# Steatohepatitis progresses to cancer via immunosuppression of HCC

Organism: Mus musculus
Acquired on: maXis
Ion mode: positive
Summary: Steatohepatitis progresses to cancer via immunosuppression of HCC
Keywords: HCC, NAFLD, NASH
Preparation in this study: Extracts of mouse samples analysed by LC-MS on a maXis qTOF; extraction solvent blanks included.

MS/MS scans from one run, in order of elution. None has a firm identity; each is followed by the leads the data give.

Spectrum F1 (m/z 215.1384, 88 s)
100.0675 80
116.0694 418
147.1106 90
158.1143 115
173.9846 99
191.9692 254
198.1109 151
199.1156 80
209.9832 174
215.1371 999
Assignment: Composition C10H19N2O3+; not identified further. A better scan would help confirm this.

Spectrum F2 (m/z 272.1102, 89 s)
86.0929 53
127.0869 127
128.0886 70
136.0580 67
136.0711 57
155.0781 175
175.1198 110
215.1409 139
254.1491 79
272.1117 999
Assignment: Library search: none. No formula scored well. Fragments with one fitting formula: 127.0869 C6H11N2O+.

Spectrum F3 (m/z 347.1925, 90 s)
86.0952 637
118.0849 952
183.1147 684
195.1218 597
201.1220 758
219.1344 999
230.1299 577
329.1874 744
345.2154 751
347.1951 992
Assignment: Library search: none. No formula scored well. Fragments with one fitting formula: 118.0849 C5H12NO2+.

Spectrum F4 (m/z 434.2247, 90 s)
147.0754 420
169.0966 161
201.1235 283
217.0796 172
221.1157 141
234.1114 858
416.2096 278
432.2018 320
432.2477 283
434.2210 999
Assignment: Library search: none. No formula scored well. Fragments with one fitting formula: 147.0754 C5H11N2O3+.

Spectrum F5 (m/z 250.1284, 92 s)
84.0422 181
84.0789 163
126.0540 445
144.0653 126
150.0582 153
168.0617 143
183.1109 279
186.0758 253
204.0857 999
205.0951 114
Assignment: Ion C10H20NO6+, likely [M+H]+ of C10H19NO6; structure open.
Possible structures for C10H19NO6 [M+H]+ (probability): CCOC1OC(CO)C(O)C(O)C1NC(C)=O, p=0.22; COC1OC(CO)C(O)C(OC)C1NC(C)=O, p=0.10; other, p=0.68
Peaks: 204.0857: C8H14NO5+ (C2H6O lost); 186.0758: C8H12NO4+ (C2H8O2 lost); 144.0653: C6H10NO3+; 126.0540: C6H8NO2+

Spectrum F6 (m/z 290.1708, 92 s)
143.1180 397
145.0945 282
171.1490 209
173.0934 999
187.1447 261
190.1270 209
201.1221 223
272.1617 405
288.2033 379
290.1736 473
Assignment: Tentative composition C12H24N3O5+.

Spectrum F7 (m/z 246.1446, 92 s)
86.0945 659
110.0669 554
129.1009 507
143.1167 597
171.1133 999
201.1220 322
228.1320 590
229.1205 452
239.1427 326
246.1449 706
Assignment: Tentative composition C10H20N3O4+.

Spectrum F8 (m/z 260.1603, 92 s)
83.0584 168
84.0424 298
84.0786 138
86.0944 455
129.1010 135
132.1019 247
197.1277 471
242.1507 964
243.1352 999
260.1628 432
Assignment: Composition C11H22N3O4+; not identified further. A better scan would help confirm this.

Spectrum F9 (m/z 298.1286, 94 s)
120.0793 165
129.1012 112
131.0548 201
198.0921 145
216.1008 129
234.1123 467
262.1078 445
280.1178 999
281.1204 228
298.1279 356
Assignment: Ion C14H20NO6+, likely [M+H]+ of C14H19NO6; structure open. A better scan would help confirm this.
Peaks: 298.1279: precursor; 280.1178: C14H18NO5+ (H2O lost); 234.1123: C13H16NO3+ (CH2O2 + H2O lost); 216.1008: C13H14NO2+ (CH6O4 lost); 120.0793: C8H10N+

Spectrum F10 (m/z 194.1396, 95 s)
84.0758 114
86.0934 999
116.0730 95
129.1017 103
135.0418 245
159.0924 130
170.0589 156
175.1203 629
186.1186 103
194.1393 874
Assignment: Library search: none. No formula scored well. Fragments with one fitting formula: 129.1017 C6H13N2O+.

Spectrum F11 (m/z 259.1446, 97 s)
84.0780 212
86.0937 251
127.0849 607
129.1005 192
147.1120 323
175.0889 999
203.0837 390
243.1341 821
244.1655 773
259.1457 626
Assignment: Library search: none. No formula scored well.

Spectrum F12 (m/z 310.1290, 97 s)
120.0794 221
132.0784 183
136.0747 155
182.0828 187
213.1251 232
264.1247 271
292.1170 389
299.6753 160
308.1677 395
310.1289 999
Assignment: Composition C15H20NO6+; not identified further. A better scan would help confirm this.

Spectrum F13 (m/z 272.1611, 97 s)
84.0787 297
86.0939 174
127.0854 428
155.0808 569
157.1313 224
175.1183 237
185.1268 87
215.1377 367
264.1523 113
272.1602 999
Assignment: Ion C12H22N3O4+, likely [M+H]+ of C12H21N3O4; structure open. A better scan would help confirm this.
Peaks: 272.1602: precursor; 215.1377: C10H19N2O3+ (C2H3NO lost); 185.1268: C9H17N2O2+ (C3H5NO2 lost); 155.0808: C7H11N2O2+; 127.0854: C6H11N2O+

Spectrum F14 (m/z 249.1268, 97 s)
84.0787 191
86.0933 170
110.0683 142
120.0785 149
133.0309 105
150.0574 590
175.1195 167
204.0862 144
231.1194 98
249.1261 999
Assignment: Composition C10H21N2O3S+; not identified further. A better scan would help confirm this.

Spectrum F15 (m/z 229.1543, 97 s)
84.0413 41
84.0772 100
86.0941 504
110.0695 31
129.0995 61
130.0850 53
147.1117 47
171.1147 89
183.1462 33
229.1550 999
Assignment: Tentative composition C11H21N2O3+. Possibly formed in the source.

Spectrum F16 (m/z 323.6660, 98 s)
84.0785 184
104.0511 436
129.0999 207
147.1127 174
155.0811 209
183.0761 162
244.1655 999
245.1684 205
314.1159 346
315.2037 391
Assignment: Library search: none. No formula scored well.

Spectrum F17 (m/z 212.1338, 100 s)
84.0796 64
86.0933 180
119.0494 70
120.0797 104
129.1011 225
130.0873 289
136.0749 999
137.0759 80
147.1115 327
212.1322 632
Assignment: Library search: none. No formula scored well. Fragments with one fitting formula: 147.1115 C6H15N2O2+, 84.0796 C5H10N+.

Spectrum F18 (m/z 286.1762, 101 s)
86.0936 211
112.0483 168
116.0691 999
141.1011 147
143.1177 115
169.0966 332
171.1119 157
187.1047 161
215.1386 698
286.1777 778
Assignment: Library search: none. No formula scored well. Fragments with one fitting formula: 169.0966 C8H13N2O2+, 143.1177 C7H15N2O+.

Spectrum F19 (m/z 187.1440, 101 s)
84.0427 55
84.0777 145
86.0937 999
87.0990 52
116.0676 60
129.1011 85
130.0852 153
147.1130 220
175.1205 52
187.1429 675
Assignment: Composition C9H19N2O2+; not identified further. A better scan would help confirm this. Some main peaks are unassigned, so the spectrum may be mixed.

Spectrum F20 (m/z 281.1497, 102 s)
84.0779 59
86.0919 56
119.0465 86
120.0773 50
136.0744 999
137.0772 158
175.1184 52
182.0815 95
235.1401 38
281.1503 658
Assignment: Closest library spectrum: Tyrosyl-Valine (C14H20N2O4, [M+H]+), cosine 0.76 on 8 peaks; too weak to name it. No formula scored well.

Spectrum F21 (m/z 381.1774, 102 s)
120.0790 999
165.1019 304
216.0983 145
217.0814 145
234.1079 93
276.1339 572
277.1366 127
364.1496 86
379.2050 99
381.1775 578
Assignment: Tentative composition C17H25N4O6+. Class: Polypeptides. A better scan would help confirm this.
Peaks: 381.1775: precursor; 364.1496: C17H22N3O6+ (NH3 lost); 276.1339: C14H18N3O3+; 234.1079: C8H16N3O5+; 217.0814: C8H13N2O5+; 165.1019: C9H13N2O+

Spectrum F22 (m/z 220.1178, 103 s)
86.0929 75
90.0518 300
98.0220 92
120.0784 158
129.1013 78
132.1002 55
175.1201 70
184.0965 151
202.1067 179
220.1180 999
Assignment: Composition C9H18NO5+; not identified further.

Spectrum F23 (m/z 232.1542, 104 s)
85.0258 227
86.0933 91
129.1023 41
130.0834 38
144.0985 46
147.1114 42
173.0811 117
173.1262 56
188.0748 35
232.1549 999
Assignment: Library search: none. No formula scored well. Precursor loses C3H9N to 173.0811.

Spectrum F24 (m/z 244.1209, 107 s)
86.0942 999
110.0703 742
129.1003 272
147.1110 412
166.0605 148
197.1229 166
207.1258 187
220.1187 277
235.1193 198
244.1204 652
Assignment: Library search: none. No formula scored well. Fragments with one fitting formula: 110.0703 C5H8N3+. Possible markers: 110.0703 (histidine immonium).

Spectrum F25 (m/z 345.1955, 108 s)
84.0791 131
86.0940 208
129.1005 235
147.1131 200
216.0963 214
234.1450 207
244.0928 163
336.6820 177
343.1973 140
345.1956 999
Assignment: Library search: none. No formula scored well.

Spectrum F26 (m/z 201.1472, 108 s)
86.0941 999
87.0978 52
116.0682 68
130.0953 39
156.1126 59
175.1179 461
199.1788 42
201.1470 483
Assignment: Tentative composition C11H21O3+. Possibly formed in the source. Some main peaks are unassigned, so the spectrum may be mixed.

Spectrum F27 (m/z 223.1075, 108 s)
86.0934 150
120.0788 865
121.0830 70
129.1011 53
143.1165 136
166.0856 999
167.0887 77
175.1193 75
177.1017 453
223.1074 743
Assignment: [M+H]+ of C11H14N2O3; probably Glycyl-phenylalanine, NCC(=O)NC(Cc1ccccc1)C(=O)O or a near isomer. Class: Carboxylic acids and derivatives. A better scan would help confirm this.
Possible structures for C11H14N2O3 [M+H]+ (probability): Glycyl-phenylalanine, NCC(=O)NC(Cc1ccccc1)C(=O)O, p=0.90; other, p=0.10
Peaks: 223.1074: precursor; 177.1017: C10H13N2O+ (CH2O2 lost); 166.0856: C9H12NO2+ (C2H3NO lost)

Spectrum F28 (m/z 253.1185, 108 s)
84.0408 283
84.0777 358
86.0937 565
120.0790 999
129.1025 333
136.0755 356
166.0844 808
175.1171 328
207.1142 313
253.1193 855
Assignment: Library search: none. No formula scored well. Fragments with one fitting formula: 136.0755 C8H10NO+, 129.1025 C6H13N2O+. Possible markers: 136.0755 (tyrosine immonium).

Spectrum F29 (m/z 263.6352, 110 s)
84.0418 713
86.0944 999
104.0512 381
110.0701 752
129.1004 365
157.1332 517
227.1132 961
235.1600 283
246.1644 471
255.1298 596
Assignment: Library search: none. No formula scored well.

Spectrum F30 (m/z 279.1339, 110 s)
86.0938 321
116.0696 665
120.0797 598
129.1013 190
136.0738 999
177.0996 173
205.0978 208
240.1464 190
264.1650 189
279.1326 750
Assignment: Composition C14H19N2O4+; not identified further. A better scan would help confirm this.

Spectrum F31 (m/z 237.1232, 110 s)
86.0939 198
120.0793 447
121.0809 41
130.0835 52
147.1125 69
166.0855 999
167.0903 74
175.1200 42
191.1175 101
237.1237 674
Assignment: Ion C12H17N2O3+, likely [M+H]+ of C12H16N2O3; structure open. A better scan would help confirm this.
Peaks: 237.1237: precursor; 191.1175: C11H15N2O+ (CH2O2 lost); 166.0855: C9H12NO2+ (C3H5NO lost); 120.0793: C8H10N+

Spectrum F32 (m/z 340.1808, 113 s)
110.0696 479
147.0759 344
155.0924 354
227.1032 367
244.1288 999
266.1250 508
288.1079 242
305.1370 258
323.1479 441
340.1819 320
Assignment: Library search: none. No formula scored well. Fragments with one fitting formula: 147.0759 C5H11N2O3+.

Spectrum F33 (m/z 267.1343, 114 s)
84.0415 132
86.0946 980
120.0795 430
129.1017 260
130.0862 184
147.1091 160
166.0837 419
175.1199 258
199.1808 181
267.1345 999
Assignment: Tentative composition C13H19N2O4+. A better scan would help confirm this.

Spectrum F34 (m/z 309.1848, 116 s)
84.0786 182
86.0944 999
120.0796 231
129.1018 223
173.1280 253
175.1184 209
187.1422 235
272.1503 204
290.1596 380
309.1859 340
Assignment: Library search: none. No formula scored well. Fragments with one fitting formula: 129.1018 C6H13N2O+, 120.0796 C8H10N+. Possible markers: 120.0796 (phenylalanine immonium).
